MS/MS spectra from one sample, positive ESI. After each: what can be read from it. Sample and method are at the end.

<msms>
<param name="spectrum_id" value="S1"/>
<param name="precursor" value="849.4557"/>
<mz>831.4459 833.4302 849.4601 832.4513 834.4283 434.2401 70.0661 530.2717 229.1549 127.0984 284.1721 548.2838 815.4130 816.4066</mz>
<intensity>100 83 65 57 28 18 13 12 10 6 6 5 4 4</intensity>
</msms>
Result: By mass alone: 127.0984 C5H11N4+, 70.0661 C4H8N+. No confident formula. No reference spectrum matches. It comes off at 10.0 min.

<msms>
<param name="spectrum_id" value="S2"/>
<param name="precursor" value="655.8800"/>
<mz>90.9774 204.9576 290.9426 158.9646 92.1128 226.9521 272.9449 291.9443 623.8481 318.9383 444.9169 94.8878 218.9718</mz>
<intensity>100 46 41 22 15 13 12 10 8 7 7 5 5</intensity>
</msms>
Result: Reads as inorganic or metal-containing ion. It comes off at 2.8 min.

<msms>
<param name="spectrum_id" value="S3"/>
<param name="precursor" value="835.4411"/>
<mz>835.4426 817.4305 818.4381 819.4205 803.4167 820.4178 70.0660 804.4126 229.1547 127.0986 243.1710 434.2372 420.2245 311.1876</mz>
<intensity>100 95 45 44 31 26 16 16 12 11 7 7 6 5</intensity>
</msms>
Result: Mass differences fit CH4O to 803.4167. By mass alone: 127.0986 C5H11N4+, 70.0660 C4H8N+. No confident formula. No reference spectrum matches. It comes off at 10.1 min.

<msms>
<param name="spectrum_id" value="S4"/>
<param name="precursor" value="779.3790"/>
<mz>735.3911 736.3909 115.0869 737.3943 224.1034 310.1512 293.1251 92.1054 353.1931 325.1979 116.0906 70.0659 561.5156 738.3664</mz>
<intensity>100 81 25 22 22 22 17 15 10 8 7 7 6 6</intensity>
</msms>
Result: Mass differences fit CO2 to 735.3911. By mass alone: 115.0869 C5H11N2O+, 70.0659 C4H8N+. No confident formula. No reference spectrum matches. It comes off at 9.7 min.

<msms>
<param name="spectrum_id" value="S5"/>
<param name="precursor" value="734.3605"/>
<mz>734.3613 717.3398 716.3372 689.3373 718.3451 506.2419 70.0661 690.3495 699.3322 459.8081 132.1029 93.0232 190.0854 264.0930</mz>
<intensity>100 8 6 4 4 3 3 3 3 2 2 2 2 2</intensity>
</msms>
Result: By mass alone: 132.1029 C6H14NO2+, 70.0661 C4H8N+. No confident formula. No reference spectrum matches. It comes off at 10.0 min.

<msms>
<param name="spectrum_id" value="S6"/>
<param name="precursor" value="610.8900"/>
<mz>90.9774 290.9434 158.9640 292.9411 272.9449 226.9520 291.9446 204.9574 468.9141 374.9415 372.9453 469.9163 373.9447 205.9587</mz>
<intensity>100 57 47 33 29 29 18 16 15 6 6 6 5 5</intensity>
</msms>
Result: Reads as inorganic or metal-containing ion. It comes off at 2.8 min.

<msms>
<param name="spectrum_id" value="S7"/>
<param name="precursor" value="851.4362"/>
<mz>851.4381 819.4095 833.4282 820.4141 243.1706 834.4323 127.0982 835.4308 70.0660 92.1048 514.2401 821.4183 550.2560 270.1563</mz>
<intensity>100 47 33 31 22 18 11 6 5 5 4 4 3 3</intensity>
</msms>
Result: Mass differences fit H2O to 833.4282. By mass alone: 127.0982 C5H11N4+, 70.0660 C4H8N+. No confident formula. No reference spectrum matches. It comes off at 9.8 min.

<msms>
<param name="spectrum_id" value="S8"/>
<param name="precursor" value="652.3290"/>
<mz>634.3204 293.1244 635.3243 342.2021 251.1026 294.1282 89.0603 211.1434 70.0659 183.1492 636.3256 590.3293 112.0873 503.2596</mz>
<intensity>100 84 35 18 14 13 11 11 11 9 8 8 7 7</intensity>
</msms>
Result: Mass differences fit H2O to 634.3204. Ion formula probably C29H46N7O10+. This ion alone may not settle the call. It comes off at 10.0 min.

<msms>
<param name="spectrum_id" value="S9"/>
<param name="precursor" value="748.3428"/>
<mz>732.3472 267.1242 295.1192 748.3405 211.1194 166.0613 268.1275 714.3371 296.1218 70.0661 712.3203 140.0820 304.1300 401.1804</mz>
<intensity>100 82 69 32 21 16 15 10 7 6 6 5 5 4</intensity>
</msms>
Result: By mass alone: 140.0820 C6H10N3O+, 70.0661 C4H8N+. No confident formula. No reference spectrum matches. It comes off at 9.7 min.

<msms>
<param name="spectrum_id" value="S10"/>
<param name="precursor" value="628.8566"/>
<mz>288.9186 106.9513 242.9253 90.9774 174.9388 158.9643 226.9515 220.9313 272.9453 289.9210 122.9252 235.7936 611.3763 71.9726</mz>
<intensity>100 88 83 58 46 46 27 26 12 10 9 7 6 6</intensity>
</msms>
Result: Reads as inorganic or metal-containing ion. It comes off at 2.8 min.

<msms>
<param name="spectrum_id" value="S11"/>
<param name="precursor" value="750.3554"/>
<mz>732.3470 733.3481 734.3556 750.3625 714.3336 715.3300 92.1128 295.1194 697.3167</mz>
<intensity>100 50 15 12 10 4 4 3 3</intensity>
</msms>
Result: Mass differences fit H2O to 732.3470. Ion formula probably C36H48N9O9+. A better scan would help confirm this. It comes off at 9.8 min.

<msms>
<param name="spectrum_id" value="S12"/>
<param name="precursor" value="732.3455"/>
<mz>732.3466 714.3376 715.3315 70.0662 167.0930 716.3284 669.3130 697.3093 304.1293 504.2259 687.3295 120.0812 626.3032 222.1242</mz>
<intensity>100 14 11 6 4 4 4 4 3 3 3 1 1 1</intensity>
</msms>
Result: Mass differences fit H2O to 714.3376, H2O + NH3 to 697.3093, CH3NO to 687.3295. C36H46N9O8+; most likely C36H45N9O8 as [M+H]+. No structure assigned. It comes off at 10.2 min.
Ranked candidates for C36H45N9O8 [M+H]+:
  cyclotheonamide A, N=C(N)NCCCC1NC(=O)C2CCCN2C(=O)C(NC=O)CNC(=O)C=CC(Cc2ccc(O)cc2)NC(=O)C(Cc2ccccc2)NC(=O)C1=O (30%)
  N=C(N)N1CCCC2NC(=O)C3CCCN3C(=O)C(NC=O)CNC(=O)C=CC(Cc3ccc(O)cc3)NC(=O)C(Cc3ccccc3)NC(=O)C21O (6%)
  N=C(C(C(=O)C1CCCN1C(=O)CC(N)NC=O)=C(C=O)C(=O)C(=O)C(N)CCCN=C(N)N)C(C(=O)C(N)Cc1ccccc1)c1ccc(O)cc1 (3%)
  other (61%)

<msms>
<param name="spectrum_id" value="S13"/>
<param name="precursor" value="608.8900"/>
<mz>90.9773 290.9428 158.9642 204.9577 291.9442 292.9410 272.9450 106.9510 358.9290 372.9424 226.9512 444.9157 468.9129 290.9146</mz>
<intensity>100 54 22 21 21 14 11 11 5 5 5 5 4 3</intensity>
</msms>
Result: Reads as inorganic or metal-containing ion. It comes off at 2.8 min.

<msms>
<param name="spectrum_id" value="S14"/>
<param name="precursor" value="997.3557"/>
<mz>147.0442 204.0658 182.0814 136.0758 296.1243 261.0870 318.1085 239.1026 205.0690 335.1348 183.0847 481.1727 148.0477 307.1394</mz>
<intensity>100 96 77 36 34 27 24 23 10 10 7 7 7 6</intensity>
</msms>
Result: Ion formula probably C48H53N8O16+. It comes off at 10.2 min.

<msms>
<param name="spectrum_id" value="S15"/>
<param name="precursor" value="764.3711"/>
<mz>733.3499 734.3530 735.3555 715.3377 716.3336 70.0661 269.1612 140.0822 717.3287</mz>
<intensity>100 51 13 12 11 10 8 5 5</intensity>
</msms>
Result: Ion formula probably C37H50N9O9+. A better scan would help confirm this. It comes off at 10.2 min.

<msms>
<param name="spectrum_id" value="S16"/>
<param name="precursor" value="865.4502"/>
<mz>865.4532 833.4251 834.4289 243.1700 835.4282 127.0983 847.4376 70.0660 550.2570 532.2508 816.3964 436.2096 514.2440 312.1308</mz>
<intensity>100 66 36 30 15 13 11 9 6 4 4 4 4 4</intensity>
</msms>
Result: Mass differences fit CH4O to 833.4251. By mass alone: 127.0983 C5H11N4+, 70.0660 C4H8N+. No confident formula. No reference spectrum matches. It comes off at 10.0 min.

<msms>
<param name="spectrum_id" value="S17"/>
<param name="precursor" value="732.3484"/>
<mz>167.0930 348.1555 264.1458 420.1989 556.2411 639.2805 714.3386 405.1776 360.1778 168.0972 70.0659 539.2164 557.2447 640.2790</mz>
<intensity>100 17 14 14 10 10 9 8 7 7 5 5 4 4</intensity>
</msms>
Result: By mass alone: 70.0659 C4H8N+. No confident formula. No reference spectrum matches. It comes off at 8.7 min.

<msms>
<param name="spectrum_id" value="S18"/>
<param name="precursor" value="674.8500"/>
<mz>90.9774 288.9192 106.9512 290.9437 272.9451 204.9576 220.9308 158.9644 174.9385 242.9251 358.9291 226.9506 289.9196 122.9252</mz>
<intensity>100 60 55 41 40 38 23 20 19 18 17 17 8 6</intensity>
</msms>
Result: Reads as inorganic or metal-containing ion. It comes off at 2.8 min.

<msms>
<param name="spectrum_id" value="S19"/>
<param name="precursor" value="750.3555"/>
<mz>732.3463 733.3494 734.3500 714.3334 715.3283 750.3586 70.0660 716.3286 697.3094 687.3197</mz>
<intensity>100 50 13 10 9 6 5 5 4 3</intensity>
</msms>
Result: Mass differences fit H2O to 732.3463. Ion formula probably C36H48N9O9+. A better scan would help confirm this. It comes off at 10.1 min.

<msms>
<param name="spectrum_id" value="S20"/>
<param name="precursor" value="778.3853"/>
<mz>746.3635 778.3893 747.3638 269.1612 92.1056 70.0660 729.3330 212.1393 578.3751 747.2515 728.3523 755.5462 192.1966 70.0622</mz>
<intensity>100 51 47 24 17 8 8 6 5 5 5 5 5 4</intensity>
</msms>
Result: Mass differences fit CH4O to 746.3635. By mass alone: 70.0660 C4H8N+. No confident formula. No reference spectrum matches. It comes off at 10.2 min.

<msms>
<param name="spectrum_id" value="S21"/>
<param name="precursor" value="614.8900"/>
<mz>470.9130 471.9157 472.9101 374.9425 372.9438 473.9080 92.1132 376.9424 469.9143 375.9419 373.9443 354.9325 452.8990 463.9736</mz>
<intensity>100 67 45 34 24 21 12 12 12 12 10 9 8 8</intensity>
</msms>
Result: Reads as inorganic or metal-containing ion. It comes off at 2.7 min.

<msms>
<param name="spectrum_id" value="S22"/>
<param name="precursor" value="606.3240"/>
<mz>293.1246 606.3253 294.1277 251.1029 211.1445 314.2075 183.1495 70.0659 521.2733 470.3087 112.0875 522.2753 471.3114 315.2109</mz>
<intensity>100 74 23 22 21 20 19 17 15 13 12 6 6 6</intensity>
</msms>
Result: Tentatively nazumamide A, CCC(NC(=O)C(NC(=O)C1CCCN1C(=O)C(CCCNC(=N)N)NC(=O)c1cc(O)ccc1O)C(C)CC)C(=O)O or a related isomer (C28H43N7O8, [M+H]+). It comes off at 9.8 min.
Ranked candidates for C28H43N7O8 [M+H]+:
  nazumamide A, CCC(NC(=O)C(NC(=O)C1CCCN1C(=O)C(CCCNC(=N)N)NC(=O)c1cc(O)ccc1O)C(C)CC)C(=O)O (40%)
  CCC(C)C(NC(=O)C1CCCN1C(=O)C(CCCNC(=N)N)NC(=O)c1cc(O)ccc1O)C(=O)C(N)(CC)C(=O)O (8%)
  other (52%)

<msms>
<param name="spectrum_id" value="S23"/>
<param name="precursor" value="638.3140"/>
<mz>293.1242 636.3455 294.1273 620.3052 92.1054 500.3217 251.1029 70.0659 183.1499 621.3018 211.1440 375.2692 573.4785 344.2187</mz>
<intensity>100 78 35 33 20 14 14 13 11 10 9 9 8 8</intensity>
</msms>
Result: Mass differences fit H2O to 620.3052. By mass alone: 70.0659 C4H8N+. No confident formula. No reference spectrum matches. It comes off at 9.7 min.

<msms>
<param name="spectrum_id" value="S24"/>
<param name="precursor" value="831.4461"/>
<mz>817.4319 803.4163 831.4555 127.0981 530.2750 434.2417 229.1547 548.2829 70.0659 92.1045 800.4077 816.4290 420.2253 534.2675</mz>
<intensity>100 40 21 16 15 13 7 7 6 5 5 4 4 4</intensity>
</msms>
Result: Mass differences fit C2H4 to 803.4163. By mass alone: 127.0981 C5H11N4+, 70.0659 C4H8N+. No confident formula. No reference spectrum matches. It comes off at 10.0 min.

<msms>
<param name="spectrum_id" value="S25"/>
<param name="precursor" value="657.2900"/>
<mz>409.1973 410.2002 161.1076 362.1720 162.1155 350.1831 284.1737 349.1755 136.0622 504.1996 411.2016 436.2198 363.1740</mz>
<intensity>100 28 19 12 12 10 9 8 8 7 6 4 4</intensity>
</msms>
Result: By mass alone: 161.1076 C10H13N2+, 136.0622 C5H6N5+. No confident formula. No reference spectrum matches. It comes off at 9.2 min.

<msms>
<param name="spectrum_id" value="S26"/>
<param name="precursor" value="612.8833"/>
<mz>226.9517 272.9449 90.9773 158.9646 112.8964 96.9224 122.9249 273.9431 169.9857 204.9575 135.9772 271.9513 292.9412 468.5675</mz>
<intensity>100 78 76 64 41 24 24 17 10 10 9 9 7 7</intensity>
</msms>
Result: Reads as inorganic or metal-containing ion. It comes off at 2.9 min.

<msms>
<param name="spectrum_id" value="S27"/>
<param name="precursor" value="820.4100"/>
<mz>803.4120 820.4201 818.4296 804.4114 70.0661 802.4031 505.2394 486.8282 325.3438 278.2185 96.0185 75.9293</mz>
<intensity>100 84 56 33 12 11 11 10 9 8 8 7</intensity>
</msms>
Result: Mass differences fit H2O to 802.4031. By mass alone: 70.0661 C4H8N+. No confident formula. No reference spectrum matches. It comes off at 10.2 min.

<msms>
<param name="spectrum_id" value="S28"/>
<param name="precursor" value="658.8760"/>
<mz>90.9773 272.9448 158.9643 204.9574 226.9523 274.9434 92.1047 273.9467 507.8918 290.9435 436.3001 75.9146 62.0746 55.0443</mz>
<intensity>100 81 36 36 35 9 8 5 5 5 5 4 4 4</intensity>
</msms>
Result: Reads as inorganic or metal-containing ion. It comes off at 2.8 min.

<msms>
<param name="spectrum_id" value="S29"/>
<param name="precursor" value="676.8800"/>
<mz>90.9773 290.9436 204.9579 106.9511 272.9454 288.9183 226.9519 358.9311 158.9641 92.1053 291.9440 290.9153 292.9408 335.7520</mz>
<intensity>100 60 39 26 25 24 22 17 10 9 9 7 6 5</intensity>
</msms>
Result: Reads as inorganic or metal-containing ion. It comes off at 2.8 min.

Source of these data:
Organism: Theonella swinhoei
Acquired on: Q Exactive
Preparation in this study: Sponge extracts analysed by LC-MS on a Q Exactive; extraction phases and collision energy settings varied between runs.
Project: Theonella swinhoei (white chemotype)
